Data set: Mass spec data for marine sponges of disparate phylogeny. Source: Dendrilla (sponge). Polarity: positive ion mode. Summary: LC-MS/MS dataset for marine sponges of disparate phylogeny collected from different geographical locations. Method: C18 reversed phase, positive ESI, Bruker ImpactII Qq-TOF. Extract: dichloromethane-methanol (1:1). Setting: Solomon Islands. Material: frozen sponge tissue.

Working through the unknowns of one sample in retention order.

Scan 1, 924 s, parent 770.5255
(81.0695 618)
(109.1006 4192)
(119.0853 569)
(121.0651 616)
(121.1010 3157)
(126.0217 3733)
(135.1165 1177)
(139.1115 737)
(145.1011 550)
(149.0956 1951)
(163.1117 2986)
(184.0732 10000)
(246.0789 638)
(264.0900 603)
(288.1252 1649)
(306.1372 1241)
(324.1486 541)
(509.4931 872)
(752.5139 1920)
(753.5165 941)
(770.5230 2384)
Tentatively the lipid PC 34:4;O (C42H76NO9P, [M+H]+). A better scan would help confirm this.
Peak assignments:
  770.5230 C42H77NO9P+ precursor
  509.4931 C33H65O3+
  184.0732 C5H15NO4P+
  163.1117 C11H15O+
  149.0956 C10H13O+
  145.1011 C11H13+
  139.1115 C9H15O+
  135.1165 C10H15+
  121.1010 C9H13+
  121.0651 C8H9O+
  119.0853 C9H11+
  109.1006 C8H13+
  81.0695 C6H9+

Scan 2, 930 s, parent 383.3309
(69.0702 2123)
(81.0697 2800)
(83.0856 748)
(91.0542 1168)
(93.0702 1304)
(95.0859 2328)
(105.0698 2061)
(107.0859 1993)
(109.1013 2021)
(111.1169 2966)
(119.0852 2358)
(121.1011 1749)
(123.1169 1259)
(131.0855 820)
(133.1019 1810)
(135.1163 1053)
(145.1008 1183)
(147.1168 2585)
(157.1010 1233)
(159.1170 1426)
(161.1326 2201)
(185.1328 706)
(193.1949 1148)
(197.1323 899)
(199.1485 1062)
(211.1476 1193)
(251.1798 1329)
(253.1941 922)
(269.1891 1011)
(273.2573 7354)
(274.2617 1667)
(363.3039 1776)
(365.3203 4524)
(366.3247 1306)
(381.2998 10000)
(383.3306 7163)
Ion formula C27H43O+; adduct and structure open.
Peak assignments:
  383.3306 C27H43O+ precursor
  365.3203 C27H41+ (H2O lost)
  273.2573 C20H33+
  269.1891 C19H25O+
  253.1941 C19H25+
  211.1476 C16H19+
  199.1485 C15H19+
  197.1323 C15H17+
  193.1949 C14H25+
  185.1328 C14H17+
  161.1326 C12H17+
  159.1170 C12H15+
  157.1010 C12H13+
  147.1168 C11H15+
  145.1008 C11H13+
  135.1163 C10H15+
  133.1019 C10H13+
  131.0855 C10H11+
  123.1169 C9H15+
  121.1011 C9H13+
  119.0852 C9H11+
  111.1169 C8H15+
  109.1013 C8H13+
  107.0859 C8H11+
  105.0698 C8H9+
  95.0859 C7H11+
  93.0702 C7H9+
  91.0542 C7H7+
  83.0856 C6H11+
  81.0697 C6H9+
  69.0702 C5H9+

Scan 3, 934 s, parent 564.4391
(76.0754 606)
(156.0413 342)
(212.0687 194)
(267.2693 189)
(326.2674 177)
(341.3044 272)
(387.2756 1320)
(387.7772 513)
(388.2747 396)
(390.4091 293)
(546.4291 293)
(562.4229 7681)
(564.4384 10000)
Ion formula probably C30H63NO6P+.

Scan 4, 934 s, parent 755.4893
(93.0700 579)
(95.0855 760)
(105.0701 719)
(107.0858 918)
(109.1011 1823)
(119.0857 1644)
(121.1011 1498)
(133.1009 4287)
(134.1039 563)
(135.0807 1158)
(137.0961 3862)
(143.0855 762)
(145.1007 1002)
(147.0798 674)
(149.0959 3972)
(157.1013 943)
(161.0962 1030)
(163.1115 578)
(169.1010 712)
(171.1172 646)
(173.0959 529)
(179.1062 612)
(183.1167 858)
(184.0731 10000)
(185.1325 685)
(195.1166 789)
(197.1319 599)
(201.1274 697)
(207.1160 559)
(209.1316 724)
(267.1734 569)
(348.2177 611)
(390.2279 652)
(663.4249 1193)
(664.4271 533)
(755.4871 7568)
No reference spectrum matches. Ranked ion formulas (unconfirmed): C48H67O7+ (100% of fragment height). Low-mass fragments fit 171.1172 C13H15+, 169.1010 C13H13+, 157.1013 C12H13+, 145.1007 C11H13+, 143.0855 C11H11+, 133.1009 C10H13+, 121.1011 C9H13+, 119.0857 C9H11+, 109.1011 C8H13+, 107.0858 C8H11+, 105.0701 C8H9+, 95.0855 C7H11+, 93.0700 C7H9+.

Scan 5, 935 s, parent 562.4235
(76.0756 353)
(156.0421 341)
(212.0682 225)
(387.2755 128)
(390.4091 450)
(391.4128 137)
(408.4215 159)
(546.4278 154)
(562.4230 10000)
Tentatively the lipid LPE O-25:2 (C30H60NO6P, [M+H]+).
Peak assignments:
  562.4230 C30H61NO6P+ precursor
  408.4215 C27H54NO+
  390.4091 C27H52N+
  212.0682 C6H15NO5P+
  156.0421 C3H11NO4P+
  76.0756 C3H10NO+

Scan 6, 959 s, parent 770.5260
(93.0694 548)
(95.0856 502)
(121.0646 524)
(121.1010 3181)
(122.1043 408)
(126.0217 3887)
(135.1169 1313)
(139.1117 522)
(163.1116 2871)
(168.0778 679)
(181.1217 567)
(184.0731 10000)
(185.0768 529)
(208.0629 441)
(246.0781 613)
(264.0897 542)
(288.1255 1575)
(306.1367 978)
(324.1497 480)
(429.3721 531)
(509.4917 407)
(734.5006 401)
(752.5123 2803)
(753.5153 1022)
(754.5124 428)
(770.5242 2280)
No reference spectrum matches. Formula: undetermined. Mass differences fit H2O to 752.5123. Low-mass fragments fit 135.1169 C10H15+, 121.1010 C9H13+, 95.0856 C7H11+, 93.0694 C7H9+.

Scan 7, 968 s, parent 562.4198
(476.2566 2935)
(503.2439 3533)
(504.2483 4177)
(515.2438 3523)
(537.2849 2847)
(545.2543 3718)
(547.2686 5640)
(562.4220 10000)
Ion formula probably C30H61NO6P+. A better scan would help confirm this. Some main peaks are unassigned, so the spectrum may be mixed.

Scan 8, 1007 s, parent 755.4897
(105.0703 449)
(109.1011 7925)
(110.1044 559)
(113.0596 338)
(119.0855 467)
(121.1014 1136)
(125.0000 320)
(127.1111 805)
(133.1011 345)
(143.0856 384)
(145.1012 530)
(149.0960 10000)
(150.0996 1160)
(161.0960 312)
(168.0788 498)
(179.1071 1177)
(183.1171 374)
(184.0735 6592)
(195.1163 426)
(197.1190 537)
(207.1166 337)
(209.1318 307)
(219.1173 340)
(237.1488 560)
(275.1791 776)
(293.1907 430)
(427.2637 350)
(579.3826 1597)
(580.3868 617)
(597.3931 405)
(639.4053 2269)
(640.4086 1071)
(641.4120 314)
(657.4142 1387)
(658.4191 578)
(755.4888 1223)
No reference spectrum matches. Formula: undetermined. Low-mass fragments fit 145.1012 C11H13+, 121.1014 C9H13+, 109.1011 C8H13+.

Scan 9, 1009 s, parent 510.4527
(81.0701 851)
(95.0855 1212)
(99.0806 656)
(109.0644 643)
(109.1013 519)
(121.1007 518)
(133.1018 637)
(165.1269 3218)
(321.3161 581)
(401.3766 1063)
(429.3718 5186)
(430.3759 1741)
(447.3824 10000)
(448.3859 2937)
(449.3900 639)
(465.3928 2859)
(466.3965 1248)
Ion formula probably C31H60NO4+.
Peak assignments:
  465.3928 C29H53O4+ (C2H7N lost)
  447.3824 C29H51O3+ (C2H9NO lost)
  429.3718 C29H49O2+ (C2H11NO2 lost)
  401.3766 C28H49O+
  321.3161 C22H41O+
  165.1269 C11H17O+
  133.1018 C10H13+
  121.1007 C9H13+
  109.1013 C8H13+
  109.0644 C7H9O+
  99.0806 C6H11O+
  95.0855 C7H11+
  81.0701 C6H9+

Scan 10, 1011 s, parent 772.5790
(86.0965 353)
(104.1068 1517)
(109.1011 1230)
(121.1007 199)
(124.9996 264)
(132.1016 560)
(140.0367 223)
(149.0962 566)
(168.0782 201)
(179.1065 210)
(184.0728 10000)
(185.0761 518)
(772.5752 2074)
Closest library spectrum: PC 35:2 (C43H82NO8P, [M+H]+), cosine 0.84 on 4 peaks; too weak to name it. Formula: undetermined. Low-mass fragments fit 109.1011 C8H13+, 104.1068 C5H14NO+. Commonly read as 104.1068 (choline), though other structures fit.

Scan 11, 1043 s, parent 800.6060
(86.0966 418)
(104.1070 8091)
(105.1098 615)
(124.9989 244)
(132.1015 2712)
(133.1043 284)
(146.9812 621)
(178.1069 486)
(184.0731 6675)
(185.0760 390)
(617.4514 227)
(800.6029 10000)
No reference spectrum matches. Formula: undetermined. Low-mass fragments fit 104.1070 C5H14NO+, 86.0966 C5H12N+. Commonly read as 104.1070 (choline), though other structures fit.

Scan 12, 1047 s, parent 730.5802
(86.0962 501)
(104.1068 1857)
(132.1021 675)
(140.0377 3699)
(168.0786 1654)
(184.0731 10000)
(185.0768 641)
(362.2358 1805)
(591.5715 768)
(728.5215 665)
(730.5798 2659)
C41H81NO7P+; most likely C41H80NO7P as [M+H]+. No structure assigned. A better scan would help confirm this.
Peak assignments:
  730.5798 C41H81NO7P+ precursor
  591.5715 C39H75O3+
  184.0731 C5H15NO4P+
  168.0786 C5H15NO3P+
  132.1021 C6H14NO2+
  104.1068 C5H14NO+
  86.0962 C5H12N+

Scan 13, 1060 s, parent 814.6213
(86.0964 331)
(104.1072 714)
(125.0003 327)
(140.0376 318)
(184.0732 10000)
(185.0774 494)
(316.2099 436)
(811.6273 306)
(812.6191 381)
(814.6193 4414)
Ion formula probably C46H87NO8P+. The selected precursor is its M+2 isotope peak.

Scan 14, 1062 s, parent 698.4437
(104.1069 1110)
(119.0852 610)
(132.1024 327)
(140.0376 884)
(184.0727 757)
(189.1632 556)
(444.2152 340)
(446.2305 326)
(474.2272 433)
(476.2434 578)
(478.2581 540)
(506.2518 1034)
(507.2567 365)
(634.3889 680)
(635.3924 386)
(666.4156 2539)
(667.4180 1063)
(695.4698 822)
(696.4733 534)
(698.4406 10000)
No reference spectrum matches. Formula: undetermined. Mass differences fit CH4O to 666.4156. Low-mass fragments fit 132.1024 C6H14NO2+, 119.0852 C9H11+, 104.1069 C5H14NO+. Commonly read as 104.1069 (choline), though other structures fit.

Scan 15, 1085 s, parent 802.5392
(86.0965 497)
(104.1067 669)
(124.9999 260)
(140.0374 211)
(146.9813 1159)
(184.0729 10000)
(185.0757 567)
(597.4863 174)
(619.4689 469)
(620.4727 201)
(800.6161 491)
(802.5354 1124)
Ion formula probably C44H78NNaO8P+. Likely class: Glycerophospholipids.
Peak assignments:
  802.5354 C44H78NNaO8P+ precursor
  146.9813 C2H5NaO4P+
  104.1067 C5H14NO+
  86.0965 C5H12N+

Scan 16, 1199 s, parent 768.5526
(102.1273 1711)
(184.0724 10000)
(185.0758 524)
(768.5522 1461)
C43H79NO8P+; most likely C43H78NO8P as [M+H]+. No structure assigned. Likely class: Glycerophospholipids.
Peak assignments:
  768.5522 C43H79NO8P+ precursor
  184.0724 C5H15NO4P+
  102.1273 C6H16N+
